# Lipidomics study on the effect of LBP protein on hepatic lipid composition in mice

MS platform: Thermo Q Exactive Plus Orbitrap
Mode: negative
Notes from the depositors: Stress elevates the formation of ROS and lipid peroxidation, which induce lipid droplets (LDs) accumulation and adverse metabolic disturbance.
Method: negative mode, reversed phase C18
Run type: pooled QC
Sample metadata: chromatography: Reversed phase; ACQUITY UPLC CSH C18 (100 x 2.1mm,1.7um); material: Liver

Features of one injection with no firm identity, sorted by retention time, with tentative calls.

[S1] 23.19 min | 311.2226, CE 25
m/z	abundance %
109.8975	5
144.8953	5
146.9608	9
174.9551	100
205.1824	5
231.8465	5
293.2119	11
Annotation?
Best ion formula, uncertain: C18H31O4-. Much of the strong signal is not assigned to this ion. The spectrum may be mixed.

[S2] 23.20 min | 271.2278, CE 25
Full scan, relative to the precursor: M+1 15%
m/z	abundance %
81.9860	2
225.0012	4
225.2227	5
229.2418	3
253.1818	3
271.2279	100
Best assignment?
The ion is C16H31O3-.

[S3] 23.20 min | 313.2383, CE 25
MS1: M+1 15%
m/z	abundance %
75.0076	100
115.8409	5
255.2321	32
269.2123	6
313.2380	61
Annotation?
C18H33O4-; most likely C18H34O4 as [M-H]-. No structure assigned.

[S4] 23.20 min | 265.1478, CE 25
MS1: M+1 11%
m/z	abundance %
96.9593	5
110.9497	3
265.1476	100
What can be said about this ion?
Likely inorganic or metal-containing ion. This scan alone may not settle the call. Confidence 0.78.

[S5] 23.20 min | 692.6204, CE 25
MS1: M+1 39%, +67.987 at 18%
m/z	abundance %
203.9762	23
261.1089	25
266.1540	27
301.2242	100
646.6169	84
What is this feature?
Best ion formula, uncertain: C43H82NO5-.

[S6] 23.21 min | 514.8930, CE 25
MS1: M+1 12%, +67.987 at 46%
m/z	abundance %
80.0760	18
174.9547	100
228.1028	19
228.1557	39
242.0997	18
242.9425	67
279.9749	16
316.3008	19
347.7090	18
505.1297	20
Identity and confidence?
Likely inorganic or metal-containing ion. This scan alone may not settle the call. Confidence 0.78.

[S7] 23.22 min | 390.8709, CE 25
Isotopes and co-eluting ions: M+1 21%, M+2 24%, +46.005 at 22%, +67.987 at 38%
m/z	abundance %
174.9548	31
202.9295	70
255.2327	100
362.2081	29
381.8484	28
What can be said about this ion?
Likely inorganic or metal-containing ion. Confidence 0.80.

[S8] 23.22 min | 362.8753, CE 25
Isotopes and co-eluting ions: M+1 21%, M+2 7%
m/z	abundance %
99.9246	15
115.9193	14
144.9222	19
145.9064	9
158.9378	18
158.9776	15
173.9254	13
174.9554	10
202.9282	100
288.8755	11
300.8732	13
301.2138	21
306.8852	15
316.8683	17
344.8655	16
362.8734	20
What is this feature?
Likely inorganic or metal-containing ion. Confidence 0.80.

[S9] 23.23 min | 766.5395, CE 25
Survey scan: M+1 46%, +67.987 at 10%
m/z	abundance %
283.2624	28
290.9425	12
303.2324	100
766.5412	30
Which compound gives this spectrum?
C43H77NO8P-; most likely C43H78NO8P as [M-H]-. No structure assigned. Likely class: Glycerophospholipids. Confidence 0.90.
Annotated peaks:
  303.2324 = C20H31O2-
  766.5412 = C43H77NO8P- precursor

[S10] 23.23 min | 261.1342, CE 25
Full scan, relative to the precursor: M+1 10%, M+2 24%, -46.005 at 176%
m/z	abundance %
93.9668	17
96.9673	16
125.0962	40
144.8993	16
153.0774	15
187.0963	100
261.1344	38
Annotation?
The ion is C12H21O6-. This scan alone may not settle the call.

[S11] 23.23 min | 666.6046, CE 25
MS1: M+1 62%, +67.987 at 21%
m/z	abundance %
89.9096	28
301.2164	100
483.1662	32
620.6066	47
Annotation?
The ion is C41H80NO5-.

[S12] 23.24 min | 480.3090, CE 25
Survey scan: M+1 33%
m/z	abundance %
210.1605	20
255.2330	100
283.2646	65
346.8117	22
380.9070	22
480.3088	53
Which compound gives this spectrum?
C23H47NO7P-; most likely C23H48NO7P as [M-H]-. No structure assigned. This scan alone may not settle the call. Confidence 0.71.
Annotated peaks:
  255.2330 = C16H31O2-
  283.2646 = C18H35O2- (C5H12NO5P lost)
  480.3088 = C23H47NO7P- precursor

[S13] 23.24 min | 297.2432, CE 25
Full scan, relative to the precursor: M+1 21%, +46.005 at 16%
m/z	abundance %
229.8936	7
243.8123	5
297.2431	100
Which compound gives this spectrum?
Best ion formula, uncertain: C18H33O3-. This scan alone may not settle the call.

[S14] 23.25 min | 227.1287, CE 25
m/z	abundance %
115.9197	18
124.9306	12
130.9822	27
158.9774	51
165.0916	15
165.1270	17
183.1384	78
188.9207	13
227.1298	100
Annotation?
A weak lead: FA 12:2;O2, C12H20O4, [M-H]-. The spectrum may be mixed.

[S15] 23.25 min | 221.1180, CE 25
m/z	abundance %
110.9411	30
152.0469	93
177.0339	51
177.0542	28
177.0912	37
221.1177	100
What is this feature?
Best ion formula, uncertain: C13H17O3-. This scan alone may not settle the call. Confidence 0.77. The spectrum may be mixed.
Annotated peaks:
  152.0469 = C8H8O3-•
  177.0912 = C11H13O2- (C2H4O lost)
  221.1177 = C13H17O3- precursor
